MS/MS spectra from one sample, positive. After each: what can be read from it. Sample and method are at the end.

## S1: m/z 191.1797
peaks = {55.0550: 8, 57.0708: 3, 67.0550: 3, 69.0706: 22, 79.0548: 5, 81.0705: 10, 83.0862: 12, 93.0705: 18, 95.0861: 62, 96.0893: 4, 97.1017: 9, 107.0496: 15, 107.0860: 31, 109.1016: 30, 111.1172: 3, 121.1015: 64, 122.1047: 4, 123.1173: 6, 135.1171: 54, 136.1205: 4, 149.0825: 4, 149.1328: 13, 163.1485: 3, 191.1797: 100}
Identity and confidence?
By mass alone: 149.1328 C11H17+, 109.1016 C8H13+, 107.0860 C8H11+, 97.1017 C7H13+, 95.0861 C7H11+, 93.0705 C7H9+, 83.0862 C6H11+, 81.0705 C6H9+, 79.0548 C6H7+. RT 473 s.

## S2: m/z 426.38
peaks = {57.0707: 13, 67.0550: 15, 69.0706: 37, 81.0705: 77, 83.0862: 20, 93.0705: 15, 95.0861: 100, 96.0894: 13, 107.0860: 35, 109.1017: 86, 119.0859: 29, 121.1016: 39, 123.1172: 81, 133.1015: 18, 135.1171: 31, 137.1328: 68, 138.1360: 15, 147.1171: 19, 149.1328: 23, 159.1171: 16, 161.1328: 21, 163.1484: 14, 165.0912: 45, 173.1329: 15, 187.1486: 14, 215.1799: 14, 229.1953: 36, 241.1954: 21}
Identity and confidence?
By mass alone: 173.1329 C13H17+, 165.0912 C10H13O2+, 163.1484 C12H19+, 161.1328 C12H17+, 159.1171 C12H15+, 149.1328 C11H17+, 137.1328 C10H17+, 119.0859 C9H11+, 109.1017 C8H13+, 107.0860 C8H11+, 95.0861 C7H11+, 93.0705 C7H9+. RT 475 s.

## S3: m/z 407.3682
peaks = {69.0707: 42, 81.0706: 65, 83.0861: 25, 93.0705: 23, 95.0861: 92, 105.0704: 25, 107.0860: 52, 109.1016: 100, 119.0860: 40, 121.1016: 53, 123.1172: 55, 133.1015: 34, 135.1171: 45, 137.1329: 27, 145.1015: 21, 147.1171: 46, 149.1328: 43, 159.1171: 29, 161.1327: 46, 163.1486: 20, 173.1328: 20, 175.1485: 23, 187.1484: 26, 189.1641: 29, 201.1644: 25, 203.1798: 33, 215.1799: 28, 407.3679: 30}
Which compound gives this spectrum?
By mass alone: 173.1328 C13H17+, 163.1486 C12H19+, 161.1327 C12H17+, 159.1171 C12H15+, 149.1328 C11H17+, 137.1329 C10H17+, 119.0860 C9H11+, 109.1016 C8H13+, 107.0860 C8H11+, 105.0704 C8H9+, 95.0861 C7H11+, 93.0705 C7H9+, 83.0861 C6H11+. RT 475 s.

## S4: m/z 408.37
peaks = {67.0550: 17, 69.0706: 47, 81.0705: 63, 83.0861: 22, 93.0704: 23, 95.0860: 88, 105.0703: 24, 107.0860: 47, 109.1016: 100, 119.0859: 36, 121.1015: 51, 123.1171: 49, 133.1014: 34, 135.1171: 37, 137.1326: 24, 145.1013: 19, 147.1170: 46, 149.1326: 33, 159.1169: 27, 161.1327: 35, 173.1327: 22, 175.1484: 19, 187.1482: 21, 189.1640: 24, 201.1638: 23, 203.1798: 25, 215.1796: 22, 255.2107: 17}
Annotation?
Ion formula C30H47+; adduct and structure open. The selected precursor is its M+1 isotope peak. RT 476 s.

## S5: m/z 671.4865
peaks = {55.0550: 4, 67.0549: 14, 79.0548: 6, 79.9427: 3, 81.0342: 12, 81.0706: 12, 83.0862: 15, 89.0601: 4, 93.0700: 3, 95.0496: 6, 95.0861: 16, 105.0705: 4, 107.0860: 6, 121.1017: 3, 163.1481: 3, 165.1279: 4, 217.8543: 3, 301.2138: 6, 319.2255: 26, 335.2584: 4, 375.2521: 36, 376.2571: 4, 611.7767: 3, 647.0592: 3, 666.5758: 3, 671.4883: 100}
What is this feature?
By mass alone: 165.1279 C11H17O+, 163.1481 C12H19+, 107.0860 C8H11+, 105.0705 C8H9+, 95.0861 C7H11+, 95.0496 C6H7O+, 93.0700 C7H9+, 89.0601 C4H9O2+, 79.0548 C6H7+. RT 476 s.

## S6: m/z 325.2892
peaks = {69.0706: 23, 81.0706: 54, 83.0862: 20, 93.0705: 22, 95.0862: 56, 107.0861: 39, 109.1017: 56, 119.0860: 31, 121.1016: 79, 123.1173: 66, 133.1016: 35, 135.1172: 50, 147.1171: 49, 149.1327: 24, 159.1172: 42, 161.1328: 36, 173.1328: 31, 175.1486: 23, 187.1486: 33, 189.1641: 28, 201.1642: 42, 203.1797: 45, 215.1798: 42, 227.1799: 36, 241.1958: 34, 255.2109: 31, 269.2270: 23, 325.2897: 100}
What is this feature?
By mass alone: 173.1328 C13H17+, 161.1328 C12H17+, 159.1172 C12H15+, 149.1327 C11H17+, 119.0860 C9H11+, 109.1017 C8H13+, 107.0861 C8H11+, 95.0862 C7H11+, 93.0705 C7H9+. RT 476 s.

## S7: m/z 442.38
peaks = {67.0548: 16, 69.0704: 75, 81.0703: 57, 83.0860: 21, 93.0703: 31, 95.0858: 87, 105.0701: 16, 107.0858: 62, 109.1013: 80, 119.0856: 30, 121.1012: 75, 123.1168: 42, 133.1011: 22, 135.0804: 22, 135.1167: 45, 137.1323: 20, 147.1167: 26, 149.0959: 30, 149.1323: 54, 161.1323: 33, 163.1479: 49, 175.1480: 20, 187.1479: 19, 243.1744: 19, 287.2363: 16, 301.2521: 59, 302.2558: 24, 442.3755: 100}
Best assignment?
By mass alone: 163.1479 C12H19+, 161.1323 C12H17+, 149.1323 C11H17+, 149.0959 C10H13O+, 137.1323 C10H17+, 135.0804 C9H11O+, 119.0856 C9H11+, 109.1013 C8H13+, 107.0858 C8H11+, 105.0701 C8H9+, 95.0858 C7H11+, 93.0703 C7H9+, 83.0860 C6H11+, 81.0703 C6H9+, 69.0704 C5H9+, 67.0548 C5H7+. RT 477 s.

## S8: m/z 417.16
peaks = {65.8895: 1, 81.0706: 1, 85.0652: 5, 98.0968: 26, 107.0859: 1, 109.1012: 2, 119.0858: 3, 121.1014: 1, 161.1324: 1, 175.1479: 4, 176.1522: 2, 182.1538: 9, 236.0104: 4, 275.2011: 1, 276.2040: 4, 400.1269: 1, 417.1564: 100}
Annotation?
By mass alone: 119.0858 C9H11+, 109.1012 C8H13+, 107.0859 C8H11+, 98.0968 C6H12N+, 85.0652 C5H9O+. RT 479 s.

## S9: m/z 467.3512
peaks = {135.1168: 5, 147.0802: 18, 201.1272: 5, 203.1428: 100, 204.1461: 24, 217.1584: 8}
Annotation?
By mass alone: 147.0802 C10H11O+. RT 480 s.

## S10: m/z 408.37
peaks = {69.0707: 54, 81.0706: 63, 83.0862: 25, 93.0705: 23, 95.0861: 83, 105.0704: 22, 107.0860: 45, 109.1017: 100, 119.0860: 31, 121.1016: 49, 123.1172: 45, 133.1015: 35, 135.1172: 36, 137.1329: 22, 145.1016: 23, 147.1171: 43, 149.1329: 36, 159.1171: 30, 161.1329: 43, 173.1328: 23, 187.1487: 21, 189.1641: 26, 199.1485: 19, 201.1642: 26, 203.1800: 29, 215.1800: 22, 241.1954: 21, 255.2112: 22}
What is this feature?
Ion formula probably C30H47+. The selected precursor is its M+1 isotope peak. RT 480 s.

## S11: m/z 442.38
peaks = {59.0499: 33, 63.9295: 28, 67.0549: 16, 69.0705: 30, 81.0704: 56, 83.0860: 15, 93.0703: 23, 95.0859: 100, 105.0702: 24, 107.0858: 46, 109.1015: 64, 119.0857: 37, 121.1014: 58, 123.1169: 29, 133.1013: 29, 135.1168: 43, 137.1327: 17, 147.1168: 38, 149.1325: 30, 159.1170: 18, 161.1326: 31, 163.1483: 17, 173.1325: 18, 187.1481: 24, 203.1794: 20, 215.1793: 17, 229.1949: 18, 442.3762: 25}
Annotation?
By mass alone: 173.1325 C13H17+, 163.1483 C12H19+, 161.1326 C12H17+, 159.1170 C12H15+, 149.1325 C11H17+, 137.1327 C10H17+, 119.0857 C9H11+, 109.1015 C8H13+, 107.0858 C8H11+, 105.0702 C8H9+, 95.0859 C7H11+, 93.0703 C7H9+, 83.0860 C6H11+, 81.0704 C6H9+, 69.0705 C5H9+. RT 481 s.

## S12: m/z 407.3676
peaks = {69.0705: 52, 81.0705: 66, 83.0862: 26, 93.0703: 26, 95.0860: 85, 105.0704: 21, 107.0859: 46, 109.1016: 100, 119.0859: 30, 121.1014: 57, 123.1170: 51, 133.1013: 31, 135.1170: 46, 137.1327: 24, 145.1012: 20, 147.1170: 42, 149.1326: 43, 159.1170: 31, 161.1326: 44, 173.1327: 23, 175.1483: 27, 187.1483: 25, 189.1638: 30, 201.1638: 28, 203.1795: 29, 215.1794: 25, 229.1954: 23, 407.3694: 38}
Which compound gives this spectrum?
By mass alone: 173.1327 C13H17+, 161.1326 C12H17+, 159.1170 C12H15+, 149.1326 C11H17+, 137.1327 C10H17+, 119.0859 C9H11+, 109.1016 C8H13+, 107.0859 C8H11+, 105.0704 C8H9+, 95.0860 C7H11+, 93.0703 C7H9+, 83.0862 C6H11+, 81.0705 C6H9+. RT 482 s.

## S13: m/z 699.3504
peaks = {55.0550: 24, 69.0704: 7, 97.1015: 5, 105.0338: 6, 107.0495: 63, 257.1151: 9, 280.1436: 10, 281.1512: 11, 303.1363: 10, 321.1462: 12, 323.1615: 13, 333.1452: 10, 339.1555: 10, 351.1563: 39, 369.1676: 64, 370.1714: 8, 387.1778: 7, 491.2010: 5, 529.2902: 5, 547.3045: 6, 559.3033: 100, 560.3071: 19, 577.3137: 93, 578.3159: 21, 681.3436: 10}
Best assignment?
By mass alone: 107.0495 C7H7O+, 69.0704 C5H9+. RT 483 s.

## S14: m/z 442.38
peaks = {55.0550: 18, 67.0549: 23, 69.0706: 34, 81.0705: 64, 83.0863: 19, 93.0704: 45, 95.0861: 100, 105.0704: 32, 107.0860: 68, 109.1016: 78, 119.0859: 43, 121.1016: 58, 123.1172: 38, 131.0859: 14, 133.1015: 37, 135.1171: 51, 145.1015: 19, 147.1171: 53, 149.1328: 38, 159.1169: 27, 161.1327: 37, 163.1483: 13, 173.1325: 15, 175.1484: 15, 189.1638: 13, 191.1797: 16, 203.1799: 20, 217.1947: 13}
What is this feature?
By mass alone: 173.1325 C13H17+, 163.1483 C12H19+, 161.1327 C12H17+, 159.1169 C12H15+, 149.1328 C11H17+, 131.0859 C10H11+, 119.0859 C9H11+, 109.1016 C8H13+, 107.0860 C8H11+, 105.0704 C8H9+, 95.0861 C7H11+, 93.0704 C7H9+. RT 484 s.

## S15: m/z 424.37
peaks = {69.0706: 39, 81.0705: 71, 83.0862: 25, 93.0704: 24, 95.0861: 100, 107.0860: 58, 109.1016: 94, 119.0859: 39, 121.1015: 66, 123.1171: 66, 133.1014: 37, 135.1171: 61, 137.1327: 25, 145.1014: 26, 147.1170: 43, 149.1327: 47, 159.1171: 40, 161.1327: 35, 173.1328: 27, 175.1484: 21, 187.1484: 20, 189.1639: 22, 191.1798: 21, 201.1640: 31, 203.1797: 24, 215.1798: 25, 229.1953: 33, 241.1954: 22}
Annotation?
By mass alone: 173.1328 C13H17+, 161.1327 C12H17+, 159.1171 C12H15+, 149.1327 C11H17+, 137.1327 C10H17+, 119.0859 C9H11+, 109.1016 C8H13+, 107.0860 C8H11+, 95.0861 C7H11+, 93.0704 C7H9+, 83.0862 C6H11+, 81.0705 C6H9+. RT 484 s.

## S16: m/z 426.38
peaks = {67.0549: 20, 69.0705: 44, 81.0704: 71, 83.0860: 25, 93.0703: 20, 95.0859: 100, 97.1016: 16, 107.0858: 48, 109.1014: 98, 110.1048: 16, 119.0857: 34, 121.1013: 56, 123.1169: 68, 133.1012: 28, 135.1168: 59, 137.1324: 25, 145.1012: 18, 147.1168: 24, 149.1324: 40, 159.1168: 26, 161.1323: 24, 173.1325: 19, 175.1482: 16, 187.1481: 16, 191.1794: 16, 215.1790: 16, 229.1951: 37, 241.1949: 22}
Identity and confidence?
Ion formula probably C30H49O+. The selected precursor is its M+1 isotope peak. RT 485 s.

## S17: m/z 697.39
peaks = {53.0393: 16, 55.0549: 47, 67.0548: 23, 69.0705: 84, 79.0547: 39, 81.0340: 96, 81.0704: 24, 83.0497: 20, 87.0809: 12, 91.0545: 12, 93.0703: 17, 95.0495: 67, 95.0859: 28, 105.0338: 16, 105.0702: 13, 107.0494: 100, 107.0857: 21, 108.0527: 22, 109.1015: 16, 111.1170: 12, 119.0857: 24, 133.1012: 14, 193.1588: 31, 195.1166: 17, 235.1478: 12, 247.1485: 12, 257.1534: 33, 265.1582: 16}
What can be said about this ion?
By mass alone: 119.0857 C9H11+, 111.1170 C8H15+, 109.1015 C8H13+, 107.0857 C8H11+, 107.0494 C7H7O+, 105.0702 C8H9+, 95.0859 C7H11+, 95.0495 C6H7O+, 93.0703 C7H9+, 91.0545 C7H7+, 87.0809 C5H11O+, 83.0497 C5H7O+, 81.0704 C6H9+, 81.0340 C5H5O+, 79.0547 C6H7+, 69.0705 C5H9+, 67.0548 C5H7+. RT 485 s.

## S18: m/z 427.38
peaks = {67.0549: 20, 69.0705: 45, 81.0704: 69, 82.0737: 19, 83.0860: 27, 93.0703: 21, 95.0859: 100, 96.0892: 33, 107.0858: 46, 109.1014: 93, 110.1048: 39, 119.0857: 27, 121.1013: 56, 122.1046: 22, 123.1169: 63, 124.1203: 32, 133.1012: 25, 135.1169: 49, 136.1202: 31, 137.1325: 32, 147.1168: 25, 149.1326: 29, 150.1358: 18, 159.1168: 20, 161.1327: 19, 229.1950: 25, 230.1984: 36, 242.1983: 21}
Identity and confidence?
By mass alone: 161.1327 C12H17+, 159.1168 C12H15+, 149.1326 C11H17+, 137.1325 C10H17+, 119.0857 C9H11+, 109.1014 C8H13+, 107.0858 C8H11+, 95.0859 C7H11+, 93.0703 C7H9+, 83.0860 C6H11+, 81.0704 C6H9+, 69.0705 C5H9+. RT 485 s.

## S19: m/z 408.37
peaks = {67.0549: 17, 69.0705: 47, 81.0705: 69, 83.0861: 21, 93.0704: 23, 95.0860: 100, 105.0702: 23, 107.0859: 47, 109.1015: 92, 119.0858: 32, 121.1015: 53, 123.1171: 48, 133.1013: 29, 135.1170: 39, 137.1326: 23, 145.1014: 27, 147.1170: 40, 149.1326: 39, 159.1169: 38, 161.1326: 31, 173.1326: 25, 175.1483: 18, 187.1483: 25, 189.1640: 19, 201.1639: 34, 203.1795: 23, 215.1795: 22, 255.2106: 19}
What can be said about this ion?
Ion formula C30H47+; adduct and structure open. The selected precursor is its M+1 isotope peak. RT 486 s.

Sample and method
Organism or sample type: Euphorbiaceae
MS platform: Q-Exactive Plus
Preparation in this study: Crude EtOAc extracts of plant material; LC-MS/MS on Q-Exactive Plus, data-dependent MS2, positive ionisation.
Method: Q-Exactive Plus, ddMS2, positive mode
Setting: New Caledonia
Material: plant crude extract
Extract: ethyl acetate
Study: New Caledonian Euphorbiaceae part2
MassIVE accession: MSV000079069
